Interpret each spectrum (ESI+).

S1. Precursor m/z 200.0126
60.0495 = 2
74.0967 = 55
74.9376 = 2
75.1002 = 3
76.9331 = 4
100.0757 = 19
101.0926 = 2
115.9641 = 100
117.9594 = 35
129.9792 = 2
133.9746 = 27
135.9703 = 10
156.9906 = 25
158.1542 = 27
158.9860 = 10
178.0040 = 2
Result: Reads as inorganic or metal-containing ion. Estimated probability 0.80. Observed at 9.9 min.

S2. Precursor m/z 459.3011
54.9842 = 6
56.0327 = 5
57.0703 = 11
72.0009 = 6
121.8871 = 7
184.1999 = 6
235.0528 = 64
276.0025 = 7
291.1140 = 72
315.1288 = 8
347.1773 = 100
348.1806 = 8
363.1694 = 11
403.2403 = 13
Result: C28H44O3P+; most likely C28H43O3P as [M+H]+. No structure assigned. Estimated probability 0.88. Observed at 9.9 min.
Peaks: 57.0703 = C4H9+; 291.1140 = C16H20O3P+; 347.1773 = C20H28O3P+; 403.2403 = C24H36O3P+ loss of C4H8
Chance of each structure for C28H43O3P [M+H]+: bis(2,4-ditert-butylphenyl) hydrogen phosphite, CC(C)(C)c1ccc(OP(O)Oc2ccc(C(C)(C)C)cc2C(C)(C)C)c(C(C)(C)C)c1, p=0.30; bis(3,5-ditert-butylphenyl) hydrogen phosphite, CC(C)(C)c1cc(OP(O)Oc2cc(C(C)(C)C)cc(C(C)(C)C)c2)cc(C(C)(C)C)c1, p=0.03; bis(3,4-ditert-butylphenyl) hydrogen phosphite, CC(C)(C)c1ccc(OP(O)Oc2ccc(C(C)(C)C)c(C(C)(C)C)c2)cc1C(C)(C)C, p=0.03; other, p=0.64

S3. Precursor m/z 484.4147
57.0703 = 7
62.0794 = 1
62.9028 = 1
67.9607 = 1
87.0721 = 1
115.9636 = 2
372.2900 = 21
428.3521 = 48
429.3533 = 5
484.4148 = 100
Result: Best ion formula, uncertain: C32H54NO2+. Estimated probability 0.83. Observed at 9.9 min.
Peaks: 57.0703 = C4H9+; 372.2900 = C24H38NO2+; 428.3521 = C28H46NO2+ loss of C4H8; 484.4148 = precursor

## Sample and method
Species: Mus musculus
MS platform: Q Exactive
Study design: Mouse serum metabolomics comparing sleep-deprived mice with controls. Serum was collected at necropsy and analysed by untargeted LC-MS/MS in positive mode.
Extract: methanol-water (4:1)
Material: serum
Method: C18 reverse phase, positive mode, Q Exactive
Strain: C57BL/6N
Treatment: sleep deprivation
Study: ONR Primary - plasma
